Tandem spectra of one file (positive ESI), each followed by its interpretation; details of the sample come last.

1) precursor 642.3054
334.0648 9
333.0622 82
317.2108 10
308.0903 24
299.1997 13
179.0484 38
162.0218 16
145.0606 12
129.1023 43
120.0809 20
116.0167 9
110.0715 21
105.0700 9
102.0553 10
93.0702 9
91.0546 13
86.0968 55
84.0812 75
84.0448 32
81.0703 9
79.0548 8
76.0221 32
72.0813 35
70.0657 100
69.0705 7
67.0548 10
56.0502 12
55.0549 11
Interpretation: Ion C30H48N3O10S+, likely [M+H]+ of C30H47N3O10S; structure open. Estimated probability 0.88. Observed at 2.5 min.
Assigned peaks: 317.2108: C20H29O3+; 179.0484: C5H11N2O3S+; 162.0218: C5H8NO3S+; 145.0606: C5H9N2O3+; 129.1023: C6H13N2O+; 120.0809: C8H10N+; 116.0167: C4H6NOS+; 110.0715: C5H8N3+; 105.0700: C8H9+; 102.0553: C4H8NO2+; 93.0702: C7H9+; 91.0546: C7H7+; 86.0968: C5H12N+; 84.0812: C5H10N+; 84.0448: C4H6NO+; 81.0703: C6H9+; 79.0548: C6H7+; 76.0221: C2H6NS+; 72.0813: C4H10N+; 70.0657: C4H8N+; 69.0705: C5H9+; 67.0548: C5H7+; 56.0502: C3H6N+; 55.0549: C4H7+

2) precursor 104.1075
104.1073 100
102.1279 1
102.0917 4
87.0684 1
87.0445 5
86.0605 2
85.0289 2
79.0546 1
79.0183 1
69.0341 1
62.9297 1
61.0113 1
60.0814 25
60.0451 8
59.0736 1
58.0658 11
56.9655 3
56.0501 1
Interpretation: Ion formula probably C5H14NO+. May be an in-source fragment. Estimated probability 0.83. Observed at 2.5 min.
Assigned peaks: 104.1073: C5H14NO+ (precursor); 60.0814: C3H10N+; 60.0451: C2H6NO+; 58.0658: C3H8N+; 56.0501: C3H6N+

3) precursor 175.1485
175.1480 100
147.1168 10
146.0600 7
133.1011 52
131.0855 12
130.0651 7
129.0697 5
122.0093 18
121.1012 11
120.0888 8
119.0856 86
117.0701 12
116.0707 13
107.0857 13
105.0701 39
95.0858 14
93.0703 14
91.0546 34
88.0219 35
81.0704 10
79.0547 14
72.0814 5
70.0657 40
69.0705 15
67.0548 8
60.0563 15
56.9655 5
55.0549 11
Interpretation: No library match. Formula: undetermined. Precursor loses C2H4 to 147.1168, C3H6 to 133.1011, C4H8 to 119.0856, C5H8 to 107.0857. Fragments with one fitting formula: 147.1168 C11H15+, 133.1011 C10H13+, 131.0855 C10H11+, 121.1012 C9H13+, 119.0856 C9H11+, 117.0701 C9H9+, 107.0857 C8H11+, 105.0701 C8H9+, 95.0858 C7H11+, 93.0703 C7H9+, 91.0546 C7H7+, 81.0704 C6H9+, 79.0547 C6H7+, 69.0705 C5H9+, 67.0548 C5H7+, 55.0549 C4H7+. Possible markers: 91.0546 (benzyl or tropylium). Observed at 2.5 min.

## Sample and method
Organism: Mus musculus
Acquired on: Q Exactive Plus
Preparation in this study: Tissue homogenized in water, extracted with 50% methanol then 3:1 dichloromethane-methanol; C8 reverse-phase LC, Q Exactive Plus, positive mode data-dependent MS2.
Time: 10 days of treatment
Intestine segment position: A
Health: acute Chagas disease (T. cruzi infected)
Material: large intestine tissue
Treatment: vehicle
Study: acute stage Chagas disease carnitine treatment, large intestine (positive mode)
